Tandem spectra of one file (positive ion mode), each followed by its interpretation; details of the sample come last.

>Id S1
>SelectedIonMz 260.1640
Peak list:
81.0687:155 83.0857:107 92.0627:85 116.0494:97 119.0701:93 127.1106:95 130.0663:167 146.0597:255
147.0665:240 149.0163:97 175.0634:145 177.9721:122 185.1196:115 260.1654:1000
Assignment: Best ion formula, uncertain: C16H22NO2+. Estimated probability 0.75. Retention time: 14.9 min.
Ranked candidates for C16H21NO2 [M+H]+: 15% 2-heptyl-3-hydroxy-4(1H)-Quinolone, CCCCCCCc1nc2ccccc2c(O)c1O; 85% not listed
Assigned peaks: 83.0857 C6H11+ loss of C10H11NO2; 92.0627 C7H8+•; 116.0494 C8H6N+ loss of C8H16O2; 130.0663 C9H8N+ loss of C7H14O2; 146.0597 C9H8NO+ loss of C7H14O; 175.0634 C10H9NO2+•; 185.1196 C13H15N+•; 260.1654 C16H22NO2+ precursor

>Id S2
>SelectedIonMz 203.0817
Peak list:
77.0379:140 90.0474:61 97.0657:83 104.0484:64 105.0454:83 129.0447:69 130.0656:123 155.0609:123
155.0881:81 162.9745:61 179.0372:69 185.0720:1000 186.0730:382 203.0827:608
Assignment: Tentatively Vasicinone, O=c1c2ccccc2nc2n1CCC2O (C11H10N2O2, [M+H]+). Likely class: Diazanaphthalenes. Estimated probability 0.64. Retention time: 14.9 min.
Ranked candidates for C11H10N2O2 [M+H]+: 64% Vasicinone, O=c1c2ccccc2nc2n1CCC2O; 36% not listed
Assigned peaks: 77.0379 C6H5+ loss of C5H6N2O2; 105.0454 C6H5N2+ loss of C5H6O2; 129.0447 C8H5N2+ loss of C3H6O2; 130.0656 C9H8N+ loss of C2H3NO2; 155.0609 C10H7N2+ loss of CH4O2; 185.0720 C11H9N2O+ loss of H2O; 203.0827 C11H11N2O2+ precursor

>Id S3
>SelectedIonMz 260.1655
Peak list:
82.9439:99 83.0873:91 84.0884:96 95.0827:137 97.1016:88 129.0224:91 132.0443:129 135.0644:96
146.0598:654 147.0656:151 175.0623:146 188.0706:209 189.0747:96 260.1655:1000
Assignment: Best ion formula, uncertain: C16H22NO2+. Estimated probability 0.79. Retention time: 14.9 min.
Ranked candidates for C16H21NO2 [M+H]+: 36% 2-heptyl-3-hydroxy-4(1H)-Quinolone, CCCCCCCc1nc2ccccc2c(O)c1O; 64% not listed
Assigned peaks: 97.1016 C7H13+ loss of C9H9NO2; 132.0443 C8H6NO+ loss of C8H16O; 146.0598 C9H8NO+ loss of C7H14O; 175.0623 C10H9NO2+•; 188.0706 C11H10NO2+ loss of C5H12; 260.1655 C16H22NO2+ precursor

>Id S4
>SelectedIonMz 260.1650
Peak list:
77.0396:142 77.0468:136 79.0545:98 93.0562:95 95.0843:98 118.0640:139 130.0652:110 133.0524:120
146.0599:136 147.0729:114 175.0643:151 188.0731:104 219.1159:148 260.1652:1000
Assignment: Composition C16H22NO2+; not identified further. Retention time: 14.9 min.

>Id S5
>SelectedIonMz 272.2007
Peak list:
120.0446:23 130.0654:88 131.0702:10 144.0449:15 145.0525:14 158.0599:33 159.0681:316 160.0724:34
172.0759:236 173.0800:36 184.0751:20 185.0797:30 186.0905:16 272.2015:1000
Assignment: [M+H]+ of C18H25NO, probably 2-Nonylquinolin-4(1h)-One, CCCCCCCCCc1cc(=O)c2ccccc2[nH]1. Likely class: Quinolines and derivatives. Estimated probability 0.75. Retention time: 14.9 min.
Ranked candidates for C18H25NO [M+H]+: 75% 2-Nonylquinolin-4(1h)-One, CCCCCCCCCc1cc(=O)c2ccccc2[nH]1; 25% not listed
Assigned peaks: 120.0446 C7H6NO+ loss of C11H20; 130.0654 C9H8N+ loss of C9H18O; 144.0449 C9H6NO+ from *c1cc(=O)c2ccccc2[nH]1; 158.0599 C10H8NO+ from *Cc1cc(=O)c2ccccc2[nH]1; 159.0681 C10H9NO+•; 172.0759 C11H10NO+ from *CCc1cc(=O)c2ccccc2[nH]1; 272.2015 C18H26NO+ precursor

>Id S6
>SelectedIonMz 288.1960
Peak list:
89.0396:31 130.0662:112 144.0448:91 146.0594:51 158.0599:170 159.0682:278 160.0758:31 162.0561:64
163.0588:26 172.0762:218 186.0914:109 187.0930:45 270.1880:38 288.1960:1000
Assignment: Composition C18H26NO2+; not identified further. This scan alone may not settle the call. Estimated probability 0.98. Retention time: 14.9 min.
Assigned peaks: 89.0396 C7H5+ loss of C11H21NO2; 130.0662 C9H8N+ loss of C9H18O2; 144.0448 C9H6NO+ loss of C9H20O; 146.0594 C9H8NO+ loss of C9H18O; 158.0599 C10H8NO+ loss of C8H18O; 159.0682 C10H9NO+•; 160.0758 C10H10NO+ loss of C8H16O; 162.0561 C9H8NO2+ loss of C9H18; 172.0762 C11H10NO+ loss of C7H16O; 186.0914 C12H12NO+ loss of C6H14O; 288.1960 C18H26NO2+ precursor

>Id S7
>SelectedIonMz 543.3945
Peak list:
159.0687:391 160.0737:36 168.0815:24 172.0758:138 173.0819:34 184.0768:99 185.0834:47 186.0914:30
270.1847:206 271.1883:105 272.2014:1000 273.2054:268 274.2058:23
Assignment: Best ion formula, uncertain: C36H51N2O2+. Estimated probability 0.89. Retention time: 14.9 min.
Assigned peaks: 159.0687 C10H9NO+•; 172.0758 C11H10NO+; 184.0768 C12H10NO+; 270.1847 C18H24NO+; 272.2014 C18H26NO+

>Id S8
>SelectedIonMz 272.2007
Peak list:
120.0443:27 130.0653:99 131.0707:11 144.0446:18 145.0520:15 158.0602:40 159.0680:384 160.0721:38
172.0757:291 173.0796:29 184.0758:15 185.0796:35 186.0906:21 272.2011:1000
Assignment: [M+H]+ of C18H25NO, probably 2-Nonylquinolin-4(1h)-One, CCCCCCCCCc1cc(=O)c2ccccc2[nH]1. Likely class: Quinolines and derivatives. Estimated probability 0.75. Retention time: 15.0 min.
Ranked candidates for C18H25NO [M+H]+: 75% 2-Nonylquinolin-4(1h)-One, CCCCCCCCCc1cc(=O)c2ccccc2[nH]1; 25% not listed
Assigned peaks: 120.0443 C7H6NO+ loss of C11H20; 130.0653 C9H8N+ loss of C9H18O; 144.0446 C9H6NO+ from *c1cc(=O)c2ccccc2[nH]1; 158.0602 C10H8NO+ from *Cc1cc(=O)c2ccccc2[nH]1; 159.0680 C10H9NO+•; 172.0757 C11H10NO+ from *CCc1cc(=O)c2ccccc2[nH]1; 272.2011 C18H26NO+ precursor

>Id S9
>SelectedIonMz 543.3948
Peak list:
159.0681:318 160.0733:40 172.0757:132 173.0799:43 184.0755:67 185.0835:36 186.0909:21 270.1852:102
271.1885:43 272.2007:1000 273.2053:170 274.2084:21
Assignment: Best ion formula, uncertain: C36H51N2O2+. Estimated probability 0.89. Retention time: 15.0 min.
Assigned peaks: 159.0681 C10H9NO+•; 172.0757 C11H10NO+; 184.0755 C12H10NO+; 270.1852 C18H24NO+; 272.2007 C18H26NO+

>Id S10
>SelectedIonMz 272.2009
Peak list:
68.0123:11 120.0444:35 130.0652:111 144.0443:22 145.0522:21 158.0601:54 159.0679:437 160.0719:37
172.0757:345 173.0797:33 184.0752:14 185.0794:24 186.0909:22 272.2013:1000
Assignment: [M+H]+ of C18H25NO, probably 2-Nonylquinolin-4(1h)-One, CCCCCCCCCc1cc(=O)c2ccccc2[nH]1. Likely class: Quinolines and derivatives. Estimated probability 0.75. Retention time: 15.0 min.
Ranked candidates for C18H25NO [M+H]+: 75% 2-Nonylquinolin-4(1h)-One, CCCCCCCCCc1cc(=O)c2ccccc2[nH]1; 25% not listed
Assigned peaks: 120.0444 C7H6NO+ loss of C11H20; 130.0652 C9H8N+ loss of C9H18O; 144.0443 C9H6NO+ from *c1cc(=O)c2ccccc2[nH]1; 158.0601 C10H8NO+ from *Cc1cc(=O)c2ccccc2[nH]1; 159.0679 C10H9NO+•; 172.0757 C11H10NO+ from *CCc1cc(=O)c2ccccc2[nH]1; 186.0909 C12H12NO+ from *CCCc1cc(=O)c2ccccc2[nH]1; 272.2013 C18H26NO+ precursor

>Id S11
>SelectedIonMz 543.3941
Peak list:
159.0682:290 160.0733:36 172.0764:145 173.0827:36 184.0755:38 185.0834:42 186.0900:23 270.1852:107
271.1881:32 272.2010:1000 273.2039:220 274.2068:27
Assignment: Best ion formula, uncertain: C36H51N2O2+. Estimated probability 0.89. Retention time: 15.0 min.
Assigned peaks: 159.0682 C10H9NO+•; 172.0764 C11H10NO+; 270.1852 C18H24NO+; 272.2010 C18H26NO+

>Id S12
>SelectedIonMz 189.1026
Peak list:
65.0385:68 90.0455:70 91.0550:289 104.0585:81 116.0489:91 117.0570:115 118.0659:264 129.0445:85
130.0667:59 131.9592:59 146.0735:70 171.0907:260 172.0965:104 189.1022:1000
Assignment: C11H13N2O+; most likely C11H12N2O as [M+H]+. No structure assigned. Retention time: 15.0 min.

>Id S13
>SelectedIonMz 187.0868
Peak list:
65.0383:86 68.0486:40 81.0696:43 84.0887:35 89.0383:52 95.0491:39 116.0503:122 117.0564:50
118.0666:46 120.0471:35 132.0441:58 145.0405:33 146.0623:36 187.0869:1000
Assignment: C11H11N2O+; most likely C11H10N2O as [M+H]+. No structure assigned. Retention time: 15.0 min.

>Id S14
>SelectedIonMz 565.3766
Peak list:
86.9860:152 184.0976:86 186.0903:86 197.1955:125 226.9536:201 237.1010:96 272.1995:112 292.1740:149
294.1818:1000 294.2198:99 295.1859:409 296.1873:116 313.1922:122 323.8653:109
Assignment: Composition C36H50N2NaO2+; not identified further. This scan alone may not settle the call. Retention time: 15.0 min.

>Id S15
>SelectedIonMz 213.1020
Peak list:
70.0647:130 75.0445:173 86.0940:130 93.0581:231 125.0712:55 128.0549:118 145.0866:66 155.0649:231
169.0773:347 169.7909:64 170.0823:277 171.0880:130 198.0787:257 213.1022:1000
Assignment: C13H13N2O+; most likely C13H12N2O as [M+H]+. No structure assigned. Retention time: 15.0 min.

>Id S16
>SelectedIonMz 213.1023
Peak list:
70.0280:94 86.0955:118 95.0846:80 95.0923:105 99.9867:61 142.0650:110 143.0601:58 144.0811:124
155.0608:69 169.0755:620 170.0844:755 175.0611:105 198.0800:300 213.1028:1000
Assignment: [M+H]+ of C13H12N2O, probably Harmine, COc1ccc2c(c1)[nH]c1c(C)nccc12. Estimated probability 0.84. Retention time: 15.0 min.
Ranked candidates for C13H12N2O [M+H]+: 84% Harmine, COc1ccc2c(c1)[nH]c1c(C)nccc12; 16% not listed
Assigned peaks: 70.0280 C3H4NO+ loss of C10H9N; 142.0650 C10H8N+ loss of C3H5NO; 143.0601 C9H7N2+ loss of C4H6O; 144.0811 C10H10N+ loss of C3H3NO; 155.0608 C10H7N2+ loss of C3H6O; 169.0755 C11H9N2+ loss of C2H4O; 170.0844 C11H10N2+•; 198.0800 C12H10N2O+•; 213.1028 C13H13N2O+ precursor

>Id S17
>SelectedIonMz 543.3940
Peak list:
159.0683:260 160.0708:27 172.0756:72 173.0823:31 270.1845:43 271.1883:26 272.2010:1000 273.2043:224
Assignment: Best ion formula, uncertain: C36H51N2O2+. Estimated probability 0.89. Retention time: 15.0 min.
Assigned peaks: 159.0683 C10H9NO+•; 172.0756 C11H10NO+; 270.1845 C18H24NO+; 272.2010 C18H26NO+

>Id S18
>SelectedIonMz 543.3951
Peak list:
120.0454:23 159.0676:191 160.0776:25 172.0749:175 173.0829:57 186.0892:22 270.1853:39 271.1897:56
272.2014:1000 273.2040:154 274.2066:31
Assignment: C36H51N2O2+; most likely C18H25NO as [2M+H]+. No structure assigned. Another ion of the same compound would help confirm this. Estimated probability 0.76. Retention time: 15.0 min.
Assigned peaks: 159.0676 C10H9NO+•; 272.2014 C18H26NO+

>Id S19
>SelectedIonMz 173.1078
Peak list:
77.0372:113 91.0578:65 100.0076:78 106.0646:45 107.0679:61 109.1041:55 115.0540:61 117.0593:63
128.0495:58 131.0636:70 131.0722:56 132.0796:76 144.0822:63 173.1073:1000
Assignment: Best ion formula, uncertain: C11H13N2+. Retention time: 15.1 min.

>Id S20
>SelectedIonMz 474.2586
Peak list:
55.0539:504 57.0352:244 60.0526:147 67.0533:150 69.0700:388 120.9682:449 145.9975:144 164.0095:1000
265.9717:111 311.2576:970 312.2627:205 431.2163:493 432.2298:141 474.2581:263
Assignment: Likely the lipid LPE 16:1 (C21H42NO7P, [M+Na]+). Estimated probability 0.75. Retention time: 15.1 min.
Assigned peaks: 55.0539 C4H7+; 69.0700 C5H9+; 120.9682 C2H2O4P+; 145.9975 C2H6NNaO3P+; 164.0095 C2H8NNaO4P+; 311.2576 C19H35O3+ loss of C2H7NNaO4P; 431.2163 C19H37NaO7P+ loss of C2H5N; 474.2581 C21H42NNaO7P+ precursor

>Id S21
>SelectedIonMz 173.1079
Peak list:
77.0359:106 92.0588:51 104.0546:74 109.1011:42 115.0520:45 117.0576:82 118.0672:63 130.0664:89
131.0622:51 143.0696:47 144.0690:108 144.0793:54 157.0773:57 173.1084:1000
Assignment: Best ion formula, uncertain: C11H13N2+. Retention time: 15.1 min.

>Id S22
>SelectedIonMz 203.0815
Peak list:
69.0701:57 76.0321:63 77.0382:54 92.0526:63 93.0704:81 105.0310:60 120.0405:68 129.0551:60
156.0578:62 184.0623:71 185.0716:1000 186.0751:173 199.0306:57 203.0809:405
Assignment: [M+H]+ of C11H10N2O2, probably Vasicinone, O=c1c2ccccc2nc2n1CCC2O. This scan alone may not settle the call. Estimated probability 0.83. Retention time: 15.1 min.
Ranked candidates for C11H10N2O2 [M+H]+: 83% Vasicinone, O=c1c2ccccc2nc2n1CCC2O; 17% not listed
Assigned peaks: 77.0382 C6H5+ phenyl; 93.0704 C7H9+ loss of C4H2N2O2; 185.0716 C11H9N2O+ loss of H2O; 203.0809 C11H11N2O2+ precursor

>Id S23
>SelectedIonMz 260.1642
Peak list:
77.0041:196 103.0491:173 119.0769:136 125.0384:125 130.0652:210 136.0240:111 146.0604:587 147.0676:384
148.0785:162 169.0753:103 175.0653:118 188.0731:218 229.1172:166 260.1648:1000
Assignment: Tentatively 2-heptyl-3-hydroxy-4(1H)-Quinolone, CCCCCCCc1nc2ccccc2c(O)c1O (C16H21NO2, [M+H]+). Retention time: 15.1 min.

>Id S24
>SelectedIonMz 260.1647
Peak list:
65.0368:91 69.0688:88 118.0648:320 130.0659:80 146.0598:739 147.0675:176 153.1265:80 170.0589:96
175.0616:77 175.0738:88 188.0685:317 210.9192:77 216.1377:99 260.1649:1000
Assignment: C16H22NO2+; most likely C16H21NO2 as [M+H]+. No structure assigned. Estimated probability 0.89. Retention time: 15.1 min.
Assigned peaks: 118.0648 C8H8N+ loss of C8H14O2; 130.0659 C9H8N+ loss of C7H14O2; 146.0598 C9H8NO+ loss of C7H14O; 147.0675 C9H9NO+•; 216.1377 C14H18NO+ loss of C2H4O; 260.1649 C16H22NO2+ precursor

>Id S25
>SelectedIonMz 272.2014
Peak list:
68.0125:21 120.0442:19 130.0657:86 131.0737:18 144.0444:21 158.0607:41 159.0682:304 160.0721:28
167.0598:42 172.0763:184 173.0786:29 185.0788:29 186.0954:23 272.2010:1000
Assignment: [M+H]+ of C18H25NO, probably 2-Nonylquinolin-4(1h)-One, CCCCCCCCCc1cc(=O)c2ccccc2[nH]1. Likely class: Quinolines and derivatives. Estimated probability 0.73. Retention time: 15.2 min.
Ranked candidates for C18H25NO [M+H]+: 73% 2-Nonylquinolin-4(1h)-One, CCCCCCCCCc1cc(=O)c2ccccc2[nH]1; 27% not listed
Assigned peaks: 68.0125 C3H2NO+; 120.0442 C7H6NO+ loss of C11H20; 130.0657 C9H8N+ loss of C9H18O; 144.0444 C9H6NO+ from *c1cc(=O)c2ccccc2[nH]1; 158.0607 C10H8NO+ from *Cc1cc(=O)c2ccccc2[nH]1; 159.0682 C10H9NO+•; 172.0763 C11H10NO+ from *CCc1cc(=O)c2ccccc2[nH]1; 272.2010 C18H26NO+ precursor

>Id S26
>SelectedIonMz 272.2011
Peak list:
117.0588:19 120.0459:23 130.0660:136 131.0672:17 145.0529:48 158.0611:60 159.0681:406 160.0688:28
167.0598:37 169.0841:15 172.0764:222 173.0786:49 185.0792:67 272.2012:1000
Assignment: [M+H]+ of C18H25NO, probably 2-Nonylquinolin-4(1h)-One, CCCCCCCCCc1cc(=O)c2ccccc2[nH]1. Likely class: Quinolines and derivatives. Estimated probability 0.73. Retention time: 15.2 min.
Ranked candidates for C18H25NO [M+H]+: 73% 2-Nonylquinolin-4(1h)-One, CCCCCCCCCc1cc(=O)c2ccccc2[nH]1; 27% not listed
Assigned peaks: 130.0660 C9H8N+ loss of C9H18O; 145.0529 C9H7NO+•; 158.0611 C10H8NO+ from *Cc1cc(=O)c2ccccc2[nH]1; 159.0681 C10H9NO+•; 172.0764 C11H10NO+ from *CCc1cc(=O)c2ccccc2[nH]1; 272.2012 C18H26NO+ precursor

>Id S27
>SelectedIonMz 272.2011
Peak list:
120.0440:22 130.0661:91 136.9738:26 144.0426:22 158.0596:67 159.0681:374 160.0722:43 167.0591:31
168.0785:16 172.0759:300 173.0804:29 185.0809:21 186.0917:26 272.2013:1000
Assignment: [M+H]+ of C18H25NO, probably 2-Nonylquinolin-4(1h)-One, CCCCCCCCCc1cc(=O)c2ccccc2[nH]1. Likely class: Quinolines and derivatives. Estimated probability 0.73. Retention time: 15.2 min.
Ranked candidates for C18H25NO [M+H]+: 73% 2-Nonylquinolin-4(1h)-One, CCCCCCCCCc1cc(=O)c2ccccc2[nH]1; 27% not listed
Assigned peaks: 120.0440 C7H6NO+ loss of C11H20; 130.0661 C9H8N+ loss of C9H18O; 158.0596 C10H8NO+ from *Cc1cc(=O)c2ccccc2[nH]1; 159.0681 C10H9NO+•; 172.0759 C11H10NO+ from *CCc1cc(=O)c2ccccc2[nH]1; 186.0917 C12H12NO+ from *CCCc1cc(=O)c2ccccc2[nH]1; 272.2013 C18H26NO+ precursor

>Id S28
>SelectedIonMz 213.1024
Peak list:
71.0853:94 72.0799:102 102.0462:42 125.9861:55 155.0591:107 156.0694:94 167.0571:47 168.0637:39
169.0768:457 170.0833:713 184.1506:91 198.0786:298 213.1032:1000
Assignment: [M+H]+ of C13H12N2O, probably Harmine, COc1ccc2c(c1)[nH]c1c(C)nccc12. Likely class: Harmala alkaloids. Estimated probability 0.84. Retention time: 15.2 min.
Ranked candidates for C13H12N2O [M+H]+: 84% Harmine, COc1ccc2c(c1)[nH]c1c(C)nccc12; 16% not listed
Assigned peaks: 156.0694 C10H8N2+•; 169.0768 C11H9N2+ loss of C2H4O; 170.0833 C11H10N2+•; 198.0786 C12H10N2O+•; 213.1032 C13H13N2O+ precursor

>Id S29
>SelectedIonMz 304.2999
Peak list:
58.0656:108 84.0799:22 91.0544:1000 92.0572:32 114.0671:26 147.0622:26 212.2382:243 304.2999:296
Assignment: Benzododecinium, CCCCCCCCCCCC[N+](C)(C)Cc1ccccc1 or a close isomer (C21H38N, [M]+). Likely class: Benzene and substituted derivatives. This scan alone may not settle the call. Estimated probability 0.90. Retention time: 15.3 min.
Ranked candidates for C21H38N [M]+: 90% Benzododecinium, CCCCCCCCCCCC[N+](C)(C)Cc1ccccc1; 10% not listed
Assigned peaks: 58.0656 C3H8N+; 91.0544 C7H7+; 212.2382 C14H30N+ loss of C7H8; 304.2999 C21H38N+ precursor

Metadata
Sample origin: Pseudomonas aeruginosa
Mass spectrometer: timsTOF Pro
Preparation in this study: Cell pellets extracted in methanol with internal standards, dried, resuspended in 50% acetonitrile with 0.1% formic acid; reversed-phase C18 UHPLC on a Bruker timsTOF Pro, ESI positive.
Material: bacterial cell pellet
Medium: LB medium
Extract: methanol
Time: grown to OD600 about 2
Method: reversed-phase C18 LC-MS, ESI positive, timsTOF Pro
Strain: isolate CH4591
Study: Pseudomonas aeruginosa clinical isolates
